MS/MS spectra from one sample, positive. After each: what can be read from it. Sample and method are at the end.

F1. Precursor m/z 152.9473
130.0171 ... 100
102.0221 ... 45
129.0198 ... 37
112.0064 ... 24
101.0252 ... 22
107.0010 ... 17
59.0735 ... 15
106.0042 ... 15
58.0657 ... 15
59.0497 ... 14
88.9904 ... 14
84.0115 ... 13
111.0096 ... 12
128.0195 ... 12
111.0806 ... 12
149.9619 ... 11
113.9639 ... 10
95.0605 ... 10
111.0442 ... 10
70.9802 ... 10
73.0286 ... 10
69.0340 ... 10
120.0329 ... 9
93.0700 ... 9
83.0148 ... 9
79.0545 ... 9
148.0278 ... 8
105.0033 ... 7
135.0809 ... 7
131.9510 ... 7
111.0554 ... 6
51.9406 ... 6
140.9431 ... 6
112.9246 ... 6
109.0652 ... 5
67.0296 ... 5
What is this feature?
Unassigned. Elutes at 0.1 min.

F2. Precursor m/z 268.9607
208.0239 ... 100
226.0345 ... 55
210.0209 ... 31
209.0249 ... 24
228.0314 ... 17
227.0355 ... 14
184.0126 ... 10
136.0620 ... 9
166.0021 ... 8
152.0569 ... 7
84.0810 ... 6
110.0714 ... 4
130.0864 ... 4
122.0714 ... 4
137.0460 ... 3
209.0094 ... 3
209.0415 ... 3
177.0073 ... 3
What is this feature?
No annotation. Elutes at 0.2 min.

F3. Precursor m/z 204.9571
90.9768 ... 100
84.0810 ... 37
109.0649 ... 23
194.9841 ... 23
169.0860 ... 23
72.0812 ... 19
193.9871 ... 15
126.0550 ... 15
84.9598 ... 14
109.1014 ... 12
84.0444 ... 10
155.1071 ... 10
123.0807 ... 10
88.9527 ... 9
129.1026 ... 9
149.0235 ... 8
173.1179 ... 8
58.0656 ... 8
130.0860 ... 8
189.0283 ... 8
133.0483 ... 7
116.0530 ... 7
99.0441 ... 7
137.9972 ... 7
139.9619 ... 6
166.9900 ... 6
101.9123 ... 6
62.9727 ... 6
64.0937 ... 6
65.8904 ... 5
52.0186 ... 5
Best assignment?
Likely inorganic or metal-containing ion. This scan alone may not settle the call. Elutes at 0.2 min.

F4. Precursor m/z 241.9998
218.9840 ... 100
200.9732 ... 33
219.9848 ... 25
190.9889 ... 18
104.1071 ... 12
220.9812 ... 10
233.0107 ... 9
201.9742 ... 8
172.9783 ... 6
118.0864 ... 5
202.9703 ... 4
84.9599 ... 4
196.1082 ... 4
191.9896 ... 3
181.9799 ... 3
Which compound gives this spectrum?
Likely inorganic or metal-containing ion. Elutes at 0.2 min.

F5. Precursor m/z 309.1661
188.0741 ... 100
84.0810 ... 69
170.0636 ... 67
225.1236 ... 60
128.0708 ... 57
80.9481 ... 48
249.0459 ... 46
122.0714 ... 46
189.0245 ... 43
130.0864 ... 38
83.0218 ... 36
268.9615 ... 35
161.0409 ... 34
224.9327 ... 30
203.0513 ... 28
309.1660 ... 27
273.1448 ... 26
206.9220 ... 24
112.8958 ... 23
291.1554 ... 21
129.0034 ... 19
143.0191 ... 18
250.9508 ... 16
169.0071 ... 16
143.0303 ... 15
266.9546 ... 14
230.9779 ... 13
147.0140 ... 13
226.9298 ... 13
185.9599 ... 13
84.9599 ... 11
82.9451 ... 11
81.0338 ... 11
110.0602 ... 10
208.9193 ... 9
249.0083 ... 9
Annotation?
Ion formula C12H25N2O7+; adduct and structure open. This scan alone may not settle the call. Much of the strong signal is not assigned to this ion. Elutes at 0.2 min.

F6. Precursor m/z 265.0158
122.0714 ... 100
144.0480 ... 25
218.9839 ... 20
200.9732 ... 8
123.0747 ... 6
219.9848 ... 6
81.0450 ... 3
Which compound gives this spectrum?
Likely inorganic or metal-containing ion. This scan alone may not settle the call. Elutes at 0.2 min.

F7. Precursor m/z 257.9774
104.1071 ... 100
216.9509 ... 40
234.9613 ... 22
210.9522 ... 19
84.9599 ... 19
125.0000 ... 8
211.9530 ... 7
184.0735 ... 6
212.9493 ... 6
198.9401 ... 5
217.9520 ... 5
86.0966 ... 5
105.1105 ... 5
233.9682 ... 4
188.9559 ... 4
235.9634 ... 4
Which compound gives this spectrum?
Likely inorganic or metal-containing ion. This scan alone may not settle the call. Elutes at 0.2 min.

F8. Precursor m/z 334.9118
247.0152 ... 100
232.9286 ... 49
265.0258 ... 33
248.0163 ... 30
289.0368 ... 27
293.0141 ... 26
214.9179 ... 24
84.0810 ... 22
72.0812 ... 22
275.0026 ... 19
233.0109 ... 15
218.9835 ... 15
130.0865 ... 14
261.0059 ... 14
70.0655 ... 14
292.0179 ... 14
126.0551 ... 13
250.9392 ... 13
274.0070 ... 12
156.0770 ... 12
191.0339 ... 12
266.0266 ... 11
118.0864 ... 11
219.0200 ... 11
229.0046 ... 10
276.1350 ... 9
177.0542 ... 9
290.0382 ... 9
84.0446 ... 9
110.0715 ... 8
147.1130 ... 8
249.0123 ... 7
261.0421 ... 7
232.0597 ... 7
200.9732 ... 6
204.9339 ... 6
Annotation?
By mass alone: 130.0865 C6H12NO2+, 126.0551 C6H8NO2+, 118.0864 C5H12NO2+, 110.0715 C5H8N3+, 84.0810 C5H10N+, 84.0446 C4H6NO+, 72.0812 C4H10N+, 70.0655 C4H8N+. Elutes at 0.2 min.

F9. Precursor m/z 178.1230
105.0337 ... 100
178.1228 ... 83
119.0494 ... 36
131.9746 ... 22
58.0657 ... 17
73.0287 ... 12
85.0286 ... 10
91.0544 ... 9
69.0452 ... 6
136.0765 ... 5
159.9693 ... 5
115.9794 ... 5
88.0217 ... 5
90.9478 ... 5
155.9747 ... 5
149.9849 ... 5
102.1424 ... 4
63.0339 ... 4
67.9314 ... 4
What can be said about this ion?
Ion formula probably C11H16NO+. May be an in-source fragment. Elutes at 0.1 min.
Fragment ions: 178.1228 precursor; 136.0765 C8H10NO+ (C3H6 lost); 119.0494 C8H7O+ (C3H9N lost); 105.0337 C7H5O+ (C4H11N lost); 91.0544 C7H7+ (C4H9NO lost); 58.0657 C3H8N+

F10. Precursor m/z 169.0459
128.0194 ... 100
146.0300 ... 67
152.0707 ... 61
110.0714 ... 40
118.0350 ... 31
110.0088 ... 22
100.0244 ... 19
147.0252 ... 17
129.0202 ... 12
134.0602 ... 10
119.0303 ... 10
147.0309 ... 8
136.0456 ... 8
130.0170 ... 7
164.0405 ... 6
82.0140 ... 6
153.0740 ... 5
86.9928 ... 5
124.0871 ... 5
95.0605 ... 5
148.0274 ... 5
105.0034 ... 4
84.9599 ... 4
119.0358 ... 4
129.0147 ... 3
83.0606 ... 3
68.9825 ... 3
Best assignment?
Reads as magnesium adduct ion (MgC5H9N2O3+). This scan alone may not settle the call. Elutes at 0.2 min.

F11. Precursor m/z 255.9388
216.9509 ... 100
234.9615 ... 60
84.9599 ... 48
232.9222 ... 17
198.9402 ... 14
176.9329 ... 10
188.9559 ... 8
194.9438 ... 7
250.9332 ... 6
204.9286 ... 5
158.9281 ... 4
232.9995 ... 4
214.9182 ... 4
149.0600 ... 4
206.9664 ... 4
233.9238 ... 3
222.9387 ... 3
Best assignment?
Likely inorganic or metal-containing ion. Elutes at 0.2 min.

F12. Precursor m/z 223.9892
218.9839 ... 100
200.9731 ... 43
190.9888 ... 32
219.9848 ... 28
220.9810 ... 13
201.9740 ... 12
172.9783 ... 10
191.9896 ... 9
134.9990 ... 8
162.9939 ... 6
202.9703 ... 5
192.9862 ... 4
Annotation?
Likely metal adduct ion. Elutes at 0.2 min.

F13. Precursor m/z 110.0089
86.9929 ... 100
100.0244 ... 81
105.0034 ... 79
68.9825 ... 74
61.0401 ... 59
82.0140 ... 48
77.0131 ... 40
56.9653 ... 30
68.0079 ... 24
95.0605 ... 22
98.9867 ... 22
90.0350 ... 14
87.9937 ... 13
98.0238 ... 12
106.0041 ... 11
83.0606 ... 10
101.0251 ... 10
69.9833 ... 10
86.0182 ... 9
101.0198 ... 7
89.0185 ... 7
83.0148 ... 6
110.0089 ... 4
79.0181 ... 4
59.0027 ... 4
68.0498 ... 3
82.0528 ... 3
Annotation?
Reads as magnesium adduct ion (MgC3H4NO2+). Elutes at 0.2 min.

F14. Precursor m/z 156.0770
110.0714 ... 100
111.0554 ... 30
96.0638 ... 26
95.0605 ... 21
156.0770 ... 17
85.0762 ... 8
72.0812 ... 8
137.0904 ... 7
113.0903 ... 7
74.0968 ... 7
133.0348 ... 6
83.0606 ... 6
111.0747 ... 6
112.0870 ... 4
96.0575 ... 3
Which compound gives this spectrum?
Likely histidine, NC(Cc1c[nH]cn1)C(=O)O (C6H9N3O2, [M+H]+). Elutes at 0.2 min.
Chance of each structure for C6H9N3O2 [M+H]+: histidine, NC(Cc1c[nH]cn1)C(=O)O 84%; something else 16%
Fragment ions: 156.0770 precursor; 111.0554 C5H7N2O+ (CH3NO lost); 110.0714 C5H8N3+ histidine immonium; 95.0605 C5H7N2+ (CH3NO2 lost); 85.0762 C4H9N2+ (C2HNO2 lost); 83.0606 C4H7N2+ (C2H3NO2 lost); 72.0812 C4H10N+ (C2N2O2 lost)

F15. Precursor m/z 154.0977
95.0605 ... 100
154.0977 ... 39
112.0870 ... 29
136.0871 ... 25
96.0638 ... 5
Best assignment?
Likely N-Acetylhistamine, CC(=O)NCCc1c[nH]cn1 (C7H11N3O, [M+H]+). Elutes at 0.3 min.
Chance of each structure for C7H11N3O [M+H]+: N-Acetylhistamine, CC(=O)NCCc1c[nH]cn1 88%; something else 12%
Fragment ions: 154.0977 precursor; 136.0871 C7H10N3+ (H2O lost); 112.0870 C5H10N3+ (C2H2O lost); 95.0605 C5H7N2+ (C2H5NO lost)

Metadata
Sample origin: Mus musculus
Mass spectrometer: Q Exactive
Sample: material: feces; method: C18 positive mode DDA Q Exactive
Data set: Maternal Infant Mouse Antibiotics
